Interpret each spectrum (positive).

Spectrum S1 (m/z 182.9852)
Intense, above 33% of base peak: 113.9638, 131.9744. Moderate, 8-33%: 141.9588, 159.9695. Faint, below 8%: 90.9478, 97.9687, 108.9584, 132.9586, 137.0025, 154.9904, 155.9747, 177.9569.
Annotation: Likely inorganic or metal-containing ion. Elutes at 0.5 min.

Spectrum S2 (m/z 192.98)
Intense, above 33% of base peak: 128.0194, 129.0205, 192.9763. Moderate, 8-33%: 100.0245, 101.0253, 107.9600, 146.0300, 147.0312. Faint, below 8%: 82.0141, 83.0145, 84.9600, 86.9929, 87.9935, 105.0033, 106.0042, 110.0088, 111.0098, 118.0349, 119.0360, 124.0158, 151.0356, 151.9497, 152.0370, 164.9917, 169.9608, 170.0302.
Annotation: Likely inorganic or metal-containing ion. This scan alone may not settle the call. Elutes at 0.6 min.

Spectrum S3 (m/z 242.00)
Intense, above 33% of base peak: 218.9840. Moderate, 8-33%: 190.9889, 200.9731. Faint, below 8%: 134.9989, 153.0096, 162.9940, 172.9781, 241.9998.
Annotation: Likely inorganic or metal-containing ion. Elutes at 0.6 min.

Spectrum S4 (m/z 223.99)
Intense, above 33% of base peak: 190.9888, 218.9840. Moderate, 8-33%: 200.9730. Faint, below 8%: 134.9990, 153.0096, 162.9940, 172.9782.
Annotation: Likely metal adduct ion. Elutes at 0.6 min.

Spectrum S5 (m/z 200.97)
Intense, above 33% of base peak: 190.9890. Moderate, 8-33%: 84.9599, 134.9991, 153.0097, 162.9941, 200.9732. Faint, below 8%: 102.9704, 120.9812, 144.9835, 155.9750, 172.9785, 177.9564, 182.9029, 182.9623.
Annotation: Likely inorganic or metal-containing ion. This scan alone may not settle the call. Elutes at 0.6 min.

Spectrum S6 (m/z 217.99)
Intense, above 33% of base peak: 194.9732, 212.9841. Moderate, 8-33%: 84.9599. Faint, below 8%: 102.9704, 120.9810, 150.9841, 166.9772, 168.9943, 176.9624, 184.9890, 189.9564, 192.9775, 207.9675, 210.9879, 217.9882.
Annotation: Likely inorganic or metal-containing ion. Elutes at 0.6 min.

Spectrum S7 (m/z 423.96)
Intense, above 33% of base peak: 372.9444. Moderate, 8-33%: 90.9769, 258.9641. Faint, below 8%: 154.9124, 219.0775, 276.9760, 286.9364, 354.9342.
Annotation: Likely inorganic or metal-containing ion. Elutes at 0.6 min.

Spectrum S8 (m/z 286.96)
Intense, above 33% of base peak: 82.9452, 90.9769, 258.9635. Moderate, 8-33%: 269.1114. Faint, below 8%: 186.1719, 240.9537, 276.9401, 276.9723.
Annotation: Likely inorganic or metal-containing ion. Elutes at 0.6 min.

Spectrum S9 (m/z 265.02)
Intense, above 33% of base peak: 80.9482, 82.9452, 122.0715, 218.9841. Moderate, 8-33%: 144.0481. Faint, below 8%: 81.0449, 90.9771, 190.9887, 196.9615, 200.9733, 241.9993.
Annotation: Likely inorganic or metal-containing ion. This scan alone may not settle the call. Elutes at 0.6 min.

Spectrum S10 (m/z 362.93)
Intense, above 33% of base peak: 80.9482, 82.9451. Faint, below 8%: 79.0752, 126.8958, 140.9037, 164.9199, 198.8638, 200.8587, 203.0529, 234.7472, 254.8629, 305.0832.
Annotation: Likely inorganic or metal-containing ion. Elutes at 0.6 min.

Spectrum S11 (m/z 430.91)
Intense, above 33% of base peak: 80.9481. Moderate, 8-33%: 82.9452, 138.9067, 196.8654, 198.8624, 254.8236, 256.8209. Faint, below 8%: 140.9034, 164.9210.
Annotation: Likely inorganic or metal-containing ion. Elutes at 0.6 min.

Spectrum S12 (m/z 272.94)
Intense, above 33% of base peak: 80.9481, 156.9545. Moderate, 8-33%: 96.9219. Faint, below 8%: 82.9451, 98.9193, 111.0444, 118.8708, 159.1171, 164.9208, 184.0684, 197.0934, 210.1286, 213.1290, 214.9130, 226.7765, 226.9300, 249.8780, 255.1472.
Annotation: Likely inorganic or metal-containing ion. Elutes at 0.6 min.

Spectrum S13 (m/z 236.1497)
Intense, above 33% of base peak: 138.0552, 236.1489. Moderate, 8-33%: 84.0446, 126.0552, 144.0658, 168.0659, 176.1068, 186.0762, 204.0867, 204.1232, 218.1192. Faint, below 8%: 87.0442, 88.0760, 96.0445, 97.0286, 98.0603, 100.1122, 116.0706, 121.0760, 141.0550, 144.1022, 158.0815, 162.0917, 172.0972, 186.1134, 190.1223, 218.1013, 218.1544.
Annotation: By mass alone: 144.1022 C7H14NO2+, 121.0760 C7H9N2+, 116.0706 C5H10NO2+, 100.1122 C6H14N+, 88.0760 C4H10NO+, 87.0442 C4H7O2+. Elutes at 0.6 min.

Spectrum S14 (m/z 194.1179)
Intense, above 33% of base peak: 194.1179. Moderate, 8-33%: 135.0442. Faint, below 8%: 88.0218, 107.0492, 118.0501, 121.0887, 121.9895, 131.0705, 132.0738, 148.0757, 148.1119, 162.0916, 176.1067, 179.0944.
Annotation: By mass alone: 107.0492 C7H7O+. Elutes at 0.6 min.

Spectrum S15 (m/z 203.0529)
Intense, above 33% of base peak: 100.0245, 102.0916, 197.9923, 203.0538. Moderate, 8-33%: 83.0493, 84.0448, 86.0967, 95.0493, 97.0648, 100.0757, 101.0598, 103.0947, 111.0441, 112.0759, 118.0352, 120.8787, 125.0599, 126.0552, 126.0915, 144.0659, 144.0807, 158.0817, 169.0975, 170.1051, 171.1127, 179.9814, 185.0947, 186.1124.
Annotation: By mass alone: 126.0552 C6H8NO2+, 101.0598 C5H9O2+, 84.0448 C4H6NO+. Commonly read as 84.0448 (glutamate or glutamine fragment), though other structures fit. Elutes at 0.6 min.

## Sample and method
Source given for the study: environmental samples
Mass spectrometer: Q Exactive
Latitude and longitude as deposited: 34.85 N, 121.48 W
Material: seawater dissolved organic matter
Method: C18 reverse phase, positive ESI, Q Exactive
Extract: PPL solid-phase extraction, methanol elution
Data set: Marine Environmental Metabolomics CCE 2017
